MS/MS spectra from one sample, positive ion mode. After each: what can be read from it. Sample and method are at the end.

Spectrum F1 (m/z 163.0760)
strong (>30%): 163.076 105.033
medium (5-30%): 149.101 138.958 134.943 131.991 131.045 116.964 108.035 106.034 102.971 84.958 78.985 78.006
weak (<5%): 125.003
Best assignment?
Ion C10H11O2+, likely [M+H]+ of C10H10O2; structure open. It comes off at 146 s.

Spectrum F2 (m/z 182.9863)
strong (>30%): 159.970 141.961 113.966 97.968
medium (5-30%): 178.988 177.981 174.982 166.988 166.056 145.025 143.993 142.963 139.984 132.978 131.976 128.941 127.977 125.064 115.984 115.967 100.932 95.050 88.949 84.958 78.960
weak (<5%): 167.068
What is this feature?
Likely inorganic or metal-containing ion. It comes off at 146 s.

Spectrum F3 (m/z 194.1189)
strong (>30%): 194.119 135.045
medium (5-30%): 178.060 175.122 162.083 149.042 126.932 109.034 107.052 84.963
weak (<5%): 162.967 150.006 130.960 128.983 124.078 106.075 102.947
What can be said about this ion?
The ion is C11H16NO2+. A better scan would help confirm this. It comes off at 147 s.

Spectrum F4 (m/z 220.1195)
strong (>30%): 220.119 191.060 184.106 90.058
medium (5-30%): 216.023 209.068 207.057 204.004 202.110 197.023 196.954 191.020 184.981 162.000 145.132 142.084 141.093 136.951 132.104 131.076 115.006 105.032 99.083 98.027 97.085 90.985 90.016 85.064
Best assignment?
The ion is C9H18NO5+. A better scan would help confirm this. Much of the strong signal is not assigned to this ion. It comes off at 147 s.

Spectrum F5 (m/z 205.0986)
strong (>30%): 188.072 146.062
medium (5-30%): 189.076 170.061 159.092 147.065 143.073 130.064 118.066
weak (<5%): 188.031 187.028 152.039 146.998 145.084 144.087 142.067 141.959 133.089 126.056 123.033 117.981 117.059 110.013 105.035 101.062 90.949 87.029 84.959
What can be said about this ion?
The ion is C11H13N2O2+. A better scan would help confirm this. It comes off at 148 s.

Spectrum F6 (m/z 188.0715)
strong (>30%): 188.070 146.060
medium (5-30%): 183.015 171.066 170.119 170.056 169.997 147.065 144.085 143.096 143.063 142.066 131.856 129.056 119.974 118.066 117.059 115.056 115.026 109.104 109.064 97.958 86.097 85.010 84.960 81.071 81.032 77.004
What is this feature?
The ion is C11H10NO2+. It comes off at 149 s.

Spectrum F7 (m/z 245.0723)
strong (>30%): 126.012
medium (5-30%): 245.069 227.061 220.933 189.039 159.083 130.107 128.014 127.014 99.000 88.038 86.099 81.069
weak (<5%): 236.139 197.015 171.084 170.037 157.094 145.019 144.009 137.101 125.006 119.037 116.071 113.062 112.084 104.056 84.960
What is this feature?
Ion C8H13N4O3S+, likely [M+H]+ of C8H12N4O3S; structure open. A better scan would help confirm this. It comes off at 150 s.
Peak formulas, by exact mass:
- 81.069 = C6H9+
- 126.012 = C4H4N3S+
- 227.061 = C8H11N4O2S+ loss of H2O
- 245.069 = C8H13N4O3S+ (precursor)

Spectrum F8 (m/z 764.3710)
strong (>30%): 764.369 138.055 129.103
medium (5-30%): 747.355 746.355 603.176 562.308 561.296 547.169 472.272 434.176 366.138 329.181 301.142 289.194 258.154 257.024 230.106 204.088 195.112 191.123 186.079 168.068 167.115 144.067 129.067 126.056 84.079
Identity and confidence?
Tentative composition C31H54N7O15+. It comes off at 150 s.
Peak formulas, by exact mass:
- 126.056 = C6H8NO2+
- 129.103 = C6H13N2O+
- 138.055 = C7H8NO2+
- 144.067 = C6H10NO3+
- 167.115 = C4H15N4O3+
- 168.068 = C11H8N2+•
- 186.079 = C9H8N5+
- 195.112 = C10H15N2O2+
- 301.142 = C14H17N6O2+
- 547.169 = C23H31O15+
- 561.296 = C28H41N4O8+
- 746.355 = C31H52N7O14+ loss of H2O
- 764.369 = C31H54N7O15+ (precursor)
Chance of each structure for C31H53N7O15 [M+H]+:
- CC(=O)NC1C(O)OC(CO)C(O)C1OC(C)C(=O)NC(C)C(=O)NC(CCC(=O)NC(CCCCN)C(=O)NC(C)C(=O)NC(C)C(=O)O)C(=O)O, p=8%
- (NAG)(anMUR)-AqK, CC(=O)NC1C(OC2C3COC(O3)C(N)C2OC(C)C(=O)NC(C)C(=O)NC(CCC(=O)NC(CCCCN)C(=O)O)C(N)=O)OC(CO)C(O)C1O, p=7%
- none of these, p=85%

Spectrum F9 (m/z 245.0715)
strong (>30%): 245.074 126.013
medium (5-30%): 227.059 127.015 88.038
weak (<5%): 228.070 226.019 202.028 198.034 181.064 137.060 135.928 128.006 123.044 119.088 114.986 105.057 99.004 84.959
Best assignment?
[M+H]+ of C8H12N4O3S; a weak lead is CON=C(C(=O)NCCO)c1csc(N)n1 or something close to it. It comes off at 151 s.
Peak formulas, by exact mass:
- 126.013 = C4H4N3S+
- 245.074 = C8H13N4O3S+ (precursor)
Chance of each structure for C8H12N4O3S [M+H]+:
- CON=C(C(=O)NCCO)c1csc(N)n1, p=31%
- none of these, p=69%

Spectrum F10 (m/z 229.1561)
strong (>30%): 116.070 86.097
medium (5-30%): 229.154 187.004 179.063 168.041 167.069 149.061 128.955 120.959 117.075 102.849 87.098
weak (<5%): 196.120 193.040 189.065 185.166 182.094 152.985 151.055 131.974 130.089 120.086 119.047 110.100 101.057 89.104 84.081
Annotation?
Ion C11H21N2O3+, likely [M+H]+ of C11H20N2O3; structure open. Likely class: Carboxylic acids and derivatives. It comes off at 153 s.
Peak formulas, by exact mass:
- 84.081 = C5H10N+
- 86.097 = C5H12N+
- 116.070 = C5H10NO2+
- 185.166 = C10H21N2O+ loss of CO2
- 229.154 = C11H21N2O3+ (precursor)
Chance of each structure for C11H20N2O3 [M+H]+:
- H-Ile-Pro-OH, CCC(C)C(N)C(=O)N1CCCC1C(=O)O, p=10%
- Leucylproline, CC(C)CC(N)C(=O)N1CCCC1C(=O)O, p=7%
- none of these, p=83%

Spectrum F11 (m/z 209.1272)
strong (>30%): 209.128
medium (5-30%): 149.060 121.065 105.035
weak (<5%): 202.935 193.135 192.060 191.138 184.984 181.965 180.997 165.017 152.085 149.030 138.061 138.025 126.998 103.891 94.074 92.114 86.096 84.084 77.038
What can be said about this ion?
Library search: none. No confident formula. Fragments with one fitting formula: 121.065 C8H9O+, 86.096 C5H12N+, 77.038 C6H5+. It comes off at 154 s.

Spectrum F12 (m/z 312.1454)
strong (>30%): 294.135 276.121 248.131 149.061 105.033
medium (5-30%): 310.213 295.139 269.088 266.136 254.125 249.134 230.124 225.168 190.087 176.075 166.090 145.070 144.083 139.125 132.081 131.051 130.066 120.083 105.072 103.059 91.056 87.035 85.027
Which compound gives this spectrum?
Ion C15H22NO6+, likely [M+H]+ of C15H21NO6; structure open. A better scan would help confirm this. It comes off at 155 s.
Peak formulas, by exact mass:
- 105.033 = C7H5O+
- 130.066 = C9H8N+
- 132.081 = C9H10N+
- 149.061 = C9H9O2+
- 190.087 = C11H12NO2+
- 294.135 = C15H20NO5+ loss of H2O
Chance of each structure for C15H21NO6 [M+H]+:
- CC1OC(O)(CNC(Cc2ccccc2)C(=O)O)C(O)C1O (in silico), p=13%
- CC1OC(O)C(NC(Cc2ccccc2)C(=O)O)C(O)C1O (in silico), p=3%
- none of these, p=84%

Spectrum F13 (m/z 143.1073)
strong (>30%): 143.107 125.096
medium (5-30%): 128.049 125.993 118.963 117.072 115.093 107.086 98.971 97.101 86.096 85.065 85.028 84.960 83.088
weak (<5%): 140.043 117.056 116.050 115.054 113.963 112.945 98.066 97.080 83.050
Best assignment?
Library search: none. No confident formula. Mass differences fit H2O to 125.096, 2 H2O to 107.086, CH2O2 to 97.101. Fragments with one fitting formula: 97.101 C7H13+, 85.065 C5H9O+, 85.028 C4H5O2+, 83.050 C5H7O+. It comes off at 156 s.

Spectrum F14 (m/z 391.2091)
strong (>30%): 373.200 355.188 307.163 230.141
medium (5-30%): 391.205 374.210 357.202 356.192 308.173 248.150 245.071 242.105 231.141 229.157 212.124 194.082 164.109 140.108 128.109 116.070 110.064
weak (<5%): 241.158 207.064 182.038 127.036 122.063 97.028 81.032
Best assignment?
Ion C17H31N2O8+, likely [M+H]+ of C17H30N2O8; structure open. Likely class: Carboxylic acids and derivatives. A better scan would help confirm this. It comes off at 156 s.
Peak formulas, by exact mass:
- 97.028 = C5H5O2+
- 116.070 = C5H10NO2+
- 140.108 = C8H14NO+
- 194.082 = C10H12NO3+
- 248.150 = C11H22NO5+
- 308.173 = C13H26NO7+ loss of C4H5NO
- 355.188 = C17H27N2O6+ loss of 2 H2O
- 391.205 = C17H31N2O8+ (precursor)
Chance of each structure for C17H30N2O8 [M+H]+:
- CC(C)CC(NCC(=O)C(O)C(O)C(O)CO)C(=O)N1CCCC1C(=O)O (in silico), p=13%
- none of these, p=87%

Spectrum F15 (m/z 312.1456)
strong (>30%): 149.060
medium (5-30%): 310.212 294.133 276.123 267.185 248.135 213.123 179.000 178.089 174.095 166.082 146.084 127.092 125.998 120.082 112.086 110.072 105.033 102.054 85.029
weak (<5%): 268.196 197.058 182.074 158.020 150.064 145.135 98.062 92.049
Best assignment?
Tentative composition C15H22NO6+. It comes off at 156 s.
Peak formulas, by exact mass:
- 85.029 = C4H5O2+
- 149.060 = C9H9O2+
- 276.123 = C15H18NO4+ loss of 2 H2O
- 294.133 = C15H20NO5+ loss of H2O

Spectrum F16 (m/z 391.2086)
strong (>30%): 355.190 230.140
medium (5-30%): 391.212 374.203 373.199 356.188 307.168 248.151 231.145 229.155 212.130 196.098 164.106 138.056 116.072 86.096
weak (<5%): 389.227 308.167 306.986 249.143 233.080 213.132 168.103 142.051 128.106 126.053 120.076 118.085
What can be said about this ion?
Ion C17H31N2O8+, likely [M+H]+ of C17H30N2O8; structure open. Likely class: Carboxylic acids and derivatives. A better scan would help confirm this. It comes off at 158 s.
Peak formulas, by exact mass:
- 86.096 = C5H12N+
- 116.072 = C5H10NO2+
- 138.056 = C7H8NO2+
- 196.098 = C10H14NO3+
- 212.130 = C11H18NO3+
- 229.155 = C11H21N2O3+
- 230.140 = C11H20NO4+
- 248.151 = C11H22NO5+
- 307.168 = C16H23N2O4+ loss of CH8O4
- 373.199 = C17H29N2O7+ loss of H2O
- 391.212 = C17H31N2O8+ (precursor)

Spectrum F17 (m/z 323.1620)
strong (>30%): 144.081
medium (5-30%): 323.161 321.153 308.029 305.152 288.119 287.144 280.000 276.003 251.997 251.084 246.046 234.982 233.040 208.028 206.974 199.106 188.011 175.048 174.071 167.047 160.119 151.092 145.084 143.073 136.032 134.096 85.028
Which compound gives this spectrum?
Tentative composition C16H23N2O5+. It comes off at 158 s.
Peak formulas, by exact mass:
- 85.028 = C4H5O2+
- 144.081 = C10H10N+
- 305.152 = C16H21N2O4+ loss of H2O
- 323.161 = C16H23N2O5+ (precursor)

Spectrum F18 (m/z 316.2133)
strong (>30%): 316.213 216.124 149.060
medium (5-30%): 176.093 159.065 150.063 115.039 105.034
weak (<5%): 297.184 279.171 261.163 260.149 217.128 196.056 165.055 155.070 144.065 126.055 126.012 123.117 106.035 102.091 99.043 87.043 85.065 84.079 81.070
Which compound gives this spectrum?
[M+H]+ of C16H29NO5; a weak lead is COC(=O)CCC(=O)OCCN1C(C)(C)CC(O)CC1(C)C or something close to it. It comes off at 158 s.
Peak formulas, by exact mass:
- 85.065 = C5H9O+
- 102.091 = C5H12NO+
- 105.034 = C7H5O+
- 115.039 = C5H7O3+
- 149.060 = C9H9O2+
- 159.065 = C7H11O4+
- 216.124 = C10H18NO4+
- 316.213 = C16H30NO5+ (precursor)
Chance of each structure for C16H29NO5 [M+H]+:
- COC(=O)CCC(=O)OCCN1C(C)(C)CC(O)CC1(C)C, p=41%
- C=C(CC(=O)OC)OOCCN1C(C)(C)CC(O)CC1(C)C, p=7%
- COC(=O)CCC(=O)OCCN1C(C)(C)CCC(O)C1(C)C, p=5%
- none of these, p=47%

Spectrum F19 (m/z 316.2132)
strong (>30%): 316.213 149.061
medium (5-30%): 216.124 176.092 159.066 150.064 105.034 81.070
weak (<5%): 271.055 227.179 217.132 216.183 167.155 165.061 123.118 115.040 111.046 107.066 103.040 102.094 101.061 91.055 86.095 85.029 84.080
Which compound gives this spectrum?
[M+H]+ of C16H29NO5; a weak lead is COC(=O)CCC(=O)OCCN1C(C)(C)CC(O)CC1(C)C or something close to it. It comes off at 159 s.
Peak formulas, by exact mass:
- 81.070 = C6H9+
- 103.040 = C4H7O3+
- 105.034 = C7H5O+
- 149.061 = C9H9O2+
- 159.066 = C7H11O4+
- 176.092 = C7H14NO4+
- 216.124 = C10H18NO4+
- 316.213 = C16H30NO5+ (precursor)
Chance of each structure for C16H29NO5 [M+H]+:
- COC(=O)CCC(=O)OCCN1C(C)(C)CC(O)CC1(C)C, p=41%
- C=C(CC(=O)OC)OOCCN1C(C)(C)CC(O)CC1(C)C, p=7%
- COC(=O)CCC(=O)OCCN1C(C)(C)CCC(O)C1(C)C, p=5%
- none of these, p=47%

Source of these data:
Organism: Homo sapiens
MS platform: maXis
Study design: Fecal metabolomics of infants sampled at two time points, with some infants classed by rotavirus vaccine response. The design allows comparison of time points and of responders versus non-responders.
Material: stool
Recent antibiotic use: <1 month
Extract: ethanol extraction
Clinical group: rotavirus vaccine non-responder
Study: CMI - UVA Fecal Metabolomics 10.11.2018
